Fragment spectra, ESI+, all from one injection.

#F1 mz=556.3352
215.1395 Th, 999 C10H19N2O3+
70.0655 Th, 797 C4H8N+
86.0966 Th, 382 C5H12N+
72.0811 Th, 278 C4H10N+
120.0809 Th, 253
136.0759 Th, 203 C8H10NO+
229.1548 Th, 123 C11H21N2O3+
216.1428 Th, 104
243.1340 Th, 98 C11H19N2O4+
116.0707 Th, 77 C5H10NO2+
281.1489 Th, 72 C14H21N2O4+
277.1180 Th, 62 C14H17N2O4+
197.1286 Th, 61 C10H17N2O2+
84.0810 Th, 59 C5H10N+
249.1234 Th, 57 C13H17N2O3+
227.1026 Th, 52 C10H15N2O4+
169.1340 Th, 52 C9H17N2O+
102.0552 Th, 51 C4H8NO2+
84.0445 Th, 47 C4H6NO+
ID: Ion formula probably C26H46N5O8+. Eluted at 2.4 min.

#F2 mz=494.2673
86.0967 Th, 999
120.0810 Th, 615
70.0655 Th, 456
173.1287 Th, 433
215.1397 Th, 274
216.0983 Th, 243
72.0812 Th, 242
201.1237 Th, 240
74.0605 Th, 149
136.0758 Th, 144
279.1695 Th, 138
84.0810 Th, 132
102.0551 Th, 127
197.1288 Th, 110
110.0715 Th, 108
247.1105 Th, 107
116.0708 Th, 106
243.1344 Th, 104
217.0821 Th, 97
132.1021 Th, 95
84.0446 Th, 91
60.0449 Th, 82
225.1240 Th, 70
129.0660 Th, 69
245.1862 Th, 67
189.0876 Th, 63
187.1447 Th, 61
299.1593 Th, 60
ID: Low-mass fragments fit 116.0708 C5H10NO2+, 102.0551 C4H8NO2+, 86.0967 C5H12N+, 84.0810 C5H10N+, 84.0446 C4H6NO+, 74.0605 C3H8NO+, 72.0812 C4H10N+, 70.0655 C4H8N+, 60.0449 C2H6NO+. Eluted at 2.4 min.

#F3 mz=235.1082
235.1080 Th, 999 C12H15N2O3+ precursor
217.0976 Th, 653 C12H13N2O2+
191.0817 Th, 438 C10H11N2O2+
177.0548 Th, 166 C10H9O3+
189.1024 Th, 116 C11H13N2O+
218.1009 Th, 100
147.0918 Th, 94 C9H11N2+
192.0851 Th, 55
145.0286 Th, 39 C9H5O2+
161.1075 Th, 29 C10H13N2+
ID: Tentatively 4-(2-hydroxyethyl)-6,7-dimethyl-1H-quinoxaline-2,3-dione, Cc1cc2[nH]c(=O)c(=O)n(CCO)c2cc1C (C12H14N2O3, [M+H]+). Eluted at 2.5 min.
Structure candidates for C12H14N2O3 [M+H]+, most likely first: 4-(2-hydroxyethyl)-6,7-dimethyl-1H-quinoxaline-2,3-dione, Cc1cc2[nH]c(=O)c(=O)n(CCO)c2cc1C 0.60 | 6-methyl-4-morpholin-4-yl-1H-furo[3,4-c]pyridin-3-one, Cc1cc2c(c(N3CCOCC3)n1)C(=O)OC2 0.06 | something else 0.34

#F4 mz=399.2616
229.1550 Th, 999 C11H21N2O3+
70.0655 Th, 956 C4H8N+
86.0966 Th, 316 C5H12N+
143.1181 Th, 162 C7H15N2O+
230.1584 Th, 133
148.1122 Th, 91 C10H14N+
116.0707 Th, 84 C5H10NO2+
84.0810 Th, 53 C5H10N+
72.0811 Th, 52 C4H10N+
183.1493 Th, 43 C10H19N2O+
ID: Tentatively CCC(C)C(NC(=O)C1CCCN1C(=O)C(NC(=O)C(C)N)C(C)C)C(=O)O or a related isomer (C19H34N4O5, [M+H]+). Eluted at 2.5 min.
Structure candidates for C19H34N4O5 [M+H]+, most likely first: CCC(C)C(NC(=O)C1CCCN1C(=O)C(NC(=O)C(C)N)C(C)C)C(=O)O 0.36 | CC(C)CC(NC(=O)C1CCCN1C(=O)C(NC(=O)C(C)N)C(C)C)C(=O)O (in silico) 0.03 | something else 0.61

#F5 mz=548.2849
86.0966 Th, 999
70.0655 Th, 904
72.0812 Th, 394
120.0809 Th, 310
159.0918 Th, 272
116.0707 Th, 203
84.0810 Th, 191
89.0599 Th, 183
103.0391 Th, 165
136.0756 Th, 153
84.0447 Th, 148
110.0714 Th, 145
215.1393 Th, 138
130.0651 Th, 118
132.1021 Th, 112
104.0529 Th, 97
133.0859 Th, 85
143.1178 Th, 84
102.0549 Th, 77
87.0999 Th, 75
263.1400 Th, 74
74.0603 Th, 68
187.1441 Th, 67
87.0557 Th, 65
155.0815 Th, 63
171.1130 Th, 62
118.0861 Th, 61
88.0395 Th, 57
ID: Low-mass fragments fit 159.0918 C10H11N2+, 130.0651 C9H8N+, 118.0861 C5H12NO2+, 116.0707 C5H10NO2+, 103.0391 C4H7O3+, 102.0549 C4H8NO2+, 89.0599 C4H9O2+, 88.0395 C3H6NO2+, 87.0557 C3H7N2O+, 86.0966 C5H12N+, 84.0810 C5H10N+, 84.0447 C4H6NO+, 74.0603 C3H8NO+, 72.0812 C4H10N+, 70.0655 C4H8N+. Eluted at 2.5 min.

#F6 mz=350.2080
86.0966 Th, 999 C5H12N+
157.1339 Th, 949 C8H17N2O+
70.0655 Th, 369 C4H8N+
120.0809 Th, 366
185.1286 Th, 289 C9H17N2O2+
166.0866 Th, 179 C9H12NO2+
238.0688 Th, 143
158.1373 Th, 87
72.0812 Th, 85 C4H10N+
84.0810 Th, 63 C5H10N+
116.0708 Th, 57 C5H10NO2+
191.1178 Th, 55 C11H15N2O+
233.1654 Th, 46 C14H21N2O+
281.2225 Th, 41
87.0999 Th, 41
ID: Likely formula C18H27N3O4 ([M+H]+, ion C18H28N3O4+). Class: Polypeptides. Eluted at 2.5 min.
Structure candidates for C18H27N3O4 [M+H]+, most likely first: Ala-Ile-Phe, CCC(C)C(NC(=O)C(C)N)C(=O)NC(Cc1ccccc1)C(=O)O 0.08 | Leu-Ala-Phe, CC(C)CC(N)C(=O)NC(C)C(=O)NC(Cc1ccccc1)C(=O)O 0.05 | something else 0.87

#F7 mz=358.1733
358.1744 Th, 999 C17H25N3NaO4+ precursor
70.0655 Th, 652 C4H8N+
86.0966 Th, 546 C5H12N+
211.1056 Th, 441 C8H16N2NaO3+
188.0684 Th, 307 C9H11NNaO2+
72.0812 Th, 208 C4H10N+
84.0810 Th, 189 C5H10N+
116.0709 Th, 134 C5H10NO2+
120.0810 Th, 127
200.0921 Th, 102 C9H14NO4+
245.0900 Th, 79 C11H14N2NaO3+
132.1019 Th, 54 C6H14NO2+
201.1236 Th, 50 C9H17N2O3+
228.0865 Th, 49
200.1403 Th, 49
98.0214 Th, 48 C2H5NNaO2+
189.0723 Th, 48
84.0445 Th, 47 C4H6NO+
110.0714 Th, 47 C5H8N3+
215.1396 Th, 47
69.0702 Th, 45 C5H9+
213.0549 Th, 43
136.0757 Th, 40 C8H10NO+
227.1032 Th, 38
212.1081 Th, 37
60.0448 Th, 36 C2H6NO+
129.1024 Th, 34 C6H13N2O+
118.0862 Th, 33 C5H12NO2+
ID: Ion formula probably C17H25N3NaO4+. Eluted at 2.5 min.

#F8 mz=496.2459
120.0809 Th, 999
86.0966 Th, 618 C5H12N+
70.0655 Th, 437 C4H8N+
217.0822 Th, 199 C8H13N2O5+
279.1701 Th, 181 C15H23N2O3+
496.2427 Th, 132 C27H34N3O6+ precursor
72.0812 Th, 130 C4H10N+
121.0843 Th, 114
171.0766 Th, 110 C7H11N2O3+
84.0809 Th, 101 C5H10N+
74.0604 Th, 96 C3H8NO+
189.0871 Th, 95 C7H13N2O4+
136.0759 Th, 92 C8H10NO+
116.0707 Th, 91 C5H10NO2+
110.0714 Th, 82 C5H8N3+
132.1020 Th, 77 C6H14NO2+
187.1445 Th, 69 C9H19N2O2+
247.1113 Th, 60 C18H15O+
319.1533 Th, 59 C18H23O5+
84.0446 Th, 55 C4H6NO+
129.0660 Th, 55 C5H9N2O2+
408.1440 Th, 53 C23H22NO6+
173.1285 Th, 48 C8H17N2O2+
159.0922 Th, 46 C10H11N2+
280.1730 Th, 44
87.1000 Th, 44
129.1023 Th, 40 C6H13N2O+
ID: Likely formula C27H33N3O6 ([M+H]+, ion C27H34N3O6+). This scan alone may not settle the call. Eluted at 2.5 min.
Structure candidates for C27H33N3O6 [M+H]+, most likely first: COc1ccc2cc1Oc1cc(cc(OC)c1O)C=CC(=O)NCCCCNCCCNC(=O)C=C2 0.06 | COc1cc2ccc1Oc1cc(cc(OC)c1O)C=CC(=O)NCCCCNCCCNC(=O)C=C2 (in silico) 0.04 | COc1c2ccc(c1OC)Oc1cc(ccc1O)C=CC(=O)NCCCNCCCCNC(=O)C=C2 0.03 | something else 0.87

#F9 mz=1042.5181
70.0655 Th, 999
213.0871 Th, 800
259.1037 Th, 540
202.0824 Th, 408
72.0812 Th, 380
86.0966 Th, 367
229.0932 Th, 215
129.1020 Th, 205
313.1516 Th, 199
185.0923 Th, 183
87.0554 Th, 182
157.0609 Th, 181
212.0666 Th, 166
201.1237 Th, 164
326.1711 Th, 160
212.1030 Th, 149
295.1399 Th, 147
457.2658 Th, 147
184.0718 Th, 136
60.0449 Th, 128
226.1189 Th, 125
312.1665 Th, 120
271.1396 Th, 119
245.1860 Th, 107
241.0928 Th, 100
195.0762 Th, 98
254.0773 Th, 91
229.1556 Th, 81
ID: Low-mass fragments fit 87.0554 C3H7N2O+, 86.0966 C5H12N+, 72.0812 C4H10N+, 70.0655 C4H8N+, 60.0449 C2H6NO+. Eluted at 2.5 min.

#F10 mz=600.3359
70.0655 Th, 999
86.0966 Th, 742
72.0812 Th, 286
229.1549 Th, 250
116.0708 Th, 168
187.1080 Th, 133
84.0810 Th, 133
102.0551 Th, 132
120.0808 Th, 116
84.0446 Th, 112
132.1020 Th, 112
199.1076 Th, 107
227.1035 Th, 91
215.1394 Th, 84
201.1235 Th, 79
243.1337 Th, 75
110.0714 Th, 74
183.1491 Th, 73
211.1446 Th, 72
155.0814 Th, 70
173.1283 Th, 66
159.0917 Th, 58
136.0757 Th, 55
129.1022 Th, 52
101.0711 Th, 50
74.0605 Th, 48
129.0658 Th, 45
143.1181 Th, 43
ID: Low-mass fragments fit 159.0917 C10H11N2+, 116.0708 C5H10NO2+, 102.0551 C4H8NO2+, 86.0966 C5H12N+, 84.0810 C5H10N+, 84.0446 C4H6NO+, 72.0812 C4H10N+, 70.0655 C4H8N+. Eluted at 2.5 min.

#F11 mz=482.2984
70.0655 Th, 999 C4H8N+
169.1338 Th, 649 C9H17N2O+
86.0966 Th, 613 C5H12N+
197.1287 Th, 416 C10H17N2O2+
120.0809 Th, 368
116.0707 Th, 222 C5H10NO2+
268.1655 Th, 193 C13H22N3O3+
143.1182 Th, 129 C7H15N2O+
72.0811 Th, 125 C4H10N+
136.0759 Th, 125 C8H10NO+
312.1913 Th, 116 C15H26N3O4+
84.0810 Th, 94 C5H10N+
367.2343 Th, 78 C18H31N4O4+
279.1703 Th, 69 C15H23N2O3+
339.2400 Th, 65 C17H31N4O3+
187.1080 Th, 61 C8H15N2O3+
132.1019 Th, 54 C6H14NO2+
263.1387 Th, 54 C14H19N2O3+
110.0714 Th, 50 C5H8N3+
166.0862 Th, 49 C9H12NO2+
84.0446 Th, 47 C4H6NO+
198.1317 Th, 46
170.1373 Th, 45
171.1132 Th, 44 C8H15N2O2+
130.0865 Th, 44 C6H12NO2+
173.1284 Th, 43 C8H17N2O2+
121.0847 Th, 42
ID: Likely formula C23H39N5O6 ([M+H]+, ion C23H40N5O6+). Class: Polypeptides. This scan alone may not settle the call. Eluted at 2.5 min.

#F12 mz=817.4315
86.0966 Th, 999 C5H12N+
70.0656 Th, 485 C4H8N+
215.1390 Th, 154 C10H19N2O3+
72.0811 Th, 135 C4H10N+
243.1336 Th, 108 C11H19N2O4+
116.0709 Th, 103 C5H10NO2+
229.1557 Th, 101 C11H21N2O3+
84.0810 Th, 95 C5H10N+
217.0821 Th, 92
102.0550 Th, 90 C4H8NO2+
120.0808 Th, 78
143.1178 Th, 75 C7H15N2O+
228.1350 Th, 75 C10H18N3O3+
84.0448 Th, 73 C4H6NO+
136.0760 Th, 71 C8H10NO+
199.0715 Th, 67 C8H11N2O4+
312.1549 Th, 60 C14H22N3O5+
159.0916 Th, 53 C10H11N2+
ID: Ion formula probably C35H61N8O14+. The call may need more than this one scan. Eluted at 2.5 min.

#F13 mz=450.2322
86.0966 Th, 999 C5H12N+
120.0809 Th, 417
70.0655 Th, 320 C4H8N+
72.0812 Th, 195 C4H10N+
210.0916 Th, 158 C14H12NO+
84.0810 Th, 95 C5H10N+
228.1024 Th, 93 C14H14NO2+
116.0708 Th, 88 C5H10NO2+
201.1233 Th, 82 C9H17N2O3+
166.0864 Th, 79 C9H12NO2+
130.0654 Th, 74 C9H8N+
144.0813 Th, 73 C10H10N+
396.1924 Th, 71
233.1649 Th, 70 C14H21N2O+
172.0718 Th, 57 C6H10N3O3+
279.1700 Th, 52 C15H23N2O3+
110.0714 Th, 51 C5H8N3+
143.1183 Th, 50 C7H15N2O+
141.1024 Th, 48 C7H13N2O+
237.1020 Th, 47 C15H13N2O+
246.1129 Th, 44 C14H16NO3+
301.1537 Th, 44
189.1242 Th, 42 C8H17N2O3+
132.1020 Th, 41 C6H14NO2+
ID: Ion formula probably C21H32N5O6+. This scan alone may not settle the call. Eluted at 2.5 min.

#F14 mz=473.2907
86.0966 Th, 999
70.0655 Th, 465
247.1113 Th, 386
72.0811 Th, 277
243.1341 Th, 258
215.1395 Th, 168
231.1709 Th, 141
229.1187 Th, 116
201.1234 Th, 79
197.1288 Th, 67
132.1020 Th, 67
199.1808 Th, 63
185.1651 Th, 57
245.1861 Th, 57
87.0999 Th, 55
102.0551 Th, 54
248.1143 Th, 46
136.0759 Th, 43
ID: Low-mass fragments fit 102.0551 C4H8NO2+, 86.0966 C5H12N+, 72.0811 C4H10N+, 70.0655 C4H8N+. Eluted at 2.5 min.

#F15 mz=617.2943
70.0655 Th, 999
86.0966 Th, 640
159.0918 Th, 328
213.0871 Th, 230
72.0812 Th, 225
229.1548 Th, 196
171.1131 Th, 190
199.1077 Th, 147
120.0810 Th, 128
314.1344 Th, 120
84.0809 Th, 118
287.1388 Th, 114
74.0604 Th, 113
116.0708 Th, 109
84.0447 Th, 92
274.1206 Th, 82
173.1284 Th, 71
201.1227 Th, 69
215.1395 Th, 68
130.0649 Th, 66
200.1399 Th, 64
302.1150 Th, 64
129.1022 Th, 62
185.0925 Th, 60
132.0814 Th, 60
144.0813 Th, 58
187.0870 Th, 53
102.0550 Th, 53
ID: Low-mass fragments fit 159.0918 C10H11N2+, 144.0813 C10H10N+, 132.0814 C9H10N+, 130.0649 C9H8N+, 116.0708 C5H10NO2+, 102.0550 C4H8NO2+, 86.0966 C5H12N+, 84.0809 C5H10N+, 84.0447 C4H6NO+, 74.0604 C3H8NO+, 72.0812 C4H10N+, 70.0655 C4H8N+. Eluted at 2.5 min.

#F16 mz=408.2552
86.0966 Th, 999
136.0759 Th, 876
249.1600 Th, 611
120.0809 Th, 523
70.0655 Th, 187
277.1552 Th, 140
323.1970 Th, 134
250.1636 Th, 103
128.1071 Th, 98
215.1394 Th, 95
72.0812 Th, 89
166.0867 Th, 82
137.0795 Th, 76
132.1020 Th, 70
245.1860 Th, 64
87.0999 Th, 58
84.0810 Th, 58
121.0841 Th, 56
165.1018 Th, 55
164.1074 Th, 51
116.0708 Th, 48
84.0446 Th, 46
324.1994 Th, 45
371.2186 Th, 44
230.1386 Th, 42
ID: Low-mass fragments fit 86.0966 C5H12N+, 84.0810 C5H10N+, 72.0812 C4H10N+, 70.0655 C4H8N+. Eluted at 2.5 min.

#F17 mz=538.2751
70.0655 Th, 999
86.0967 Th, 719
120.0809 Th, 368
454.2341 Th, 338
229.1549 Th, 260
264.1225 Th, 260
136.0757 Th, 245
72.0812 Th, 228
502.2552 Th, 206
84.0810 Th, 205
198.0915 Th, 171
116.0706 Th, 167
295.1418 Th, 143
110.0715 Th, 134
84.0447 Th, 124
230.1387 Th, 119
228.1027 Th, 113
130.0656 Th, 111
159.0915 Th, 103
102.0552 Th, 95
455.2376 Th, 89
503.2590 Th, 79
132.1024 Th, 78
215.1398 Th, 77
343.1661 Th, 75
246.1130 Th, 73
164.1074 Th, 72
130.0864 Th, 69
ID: Mass differences fit 2 H2O to 502.2552. Low-mass fragments fit 159.0915 C10H11N2+, 130.0656 C9H8N+, 116.0706 C5H10NO2+, 102.0552 C4H8NO2+, 86.0967 C5H12N+, 84.0810 C5H10N+, 84.0447 C4H6NO+, 72.0812 C4H10N+, 70.0655 C4H8N+. Eluted at 2.5 min.

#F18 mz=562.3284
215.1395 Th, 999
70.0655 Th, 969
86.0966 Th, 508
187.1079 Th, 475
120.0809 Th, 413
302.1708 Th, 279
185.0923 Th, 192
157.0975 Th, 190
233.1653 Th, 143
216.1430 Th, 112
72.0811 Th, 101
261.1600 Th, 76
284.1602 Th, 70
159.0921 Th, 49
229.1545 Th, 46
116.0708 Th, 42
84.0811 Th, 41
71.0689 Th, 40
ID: Low-mass fragments fit 86.0966 C5H12N+, 72.0811 C4H10N+, 70.0655 C4H8N+. Eluted at 2.5 min.

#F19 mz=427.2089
162.0917 Th, 999 C10H12NO+
120.0810 Th, 723
307.1652 Th, 419 C16H23N2O4+
70.0656 Th, 397 C4H8N+
86.0967 Th, 342 C5H12N+
72.0812 Th, 198 C4H10N+
265.1548 Th, 171 C14H21N2O3+
84.0810 Th, 139 C5H10N+
116.0709 Th, 111 C5H10NO2+
134.0965 Th, 106 C9H12N+
343.1660 Th, 99 C19H23N2O4+
144.0810 Th, 97 C10H10N+
163.0951 Th, 95
308.1683 Th, 70
132.1022 Th, 60 C6H14NO2+
110.0713 Th, 58
136.0762 Th, 53 C8H10NO+
84.0447 Th, 49 C4H6NO+
85.0288 Th, 44 C4H5O2+
273.1227 Th, 43
118.0864 Th, 41 C5H12NO2+
266.1582 Th, 40
ID: Ion formula probably C20H31N2O8+. Eluted at 2.6 min.

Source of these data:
Source: Mus musculus
Mass spectrometer: Q Exactive
Preparation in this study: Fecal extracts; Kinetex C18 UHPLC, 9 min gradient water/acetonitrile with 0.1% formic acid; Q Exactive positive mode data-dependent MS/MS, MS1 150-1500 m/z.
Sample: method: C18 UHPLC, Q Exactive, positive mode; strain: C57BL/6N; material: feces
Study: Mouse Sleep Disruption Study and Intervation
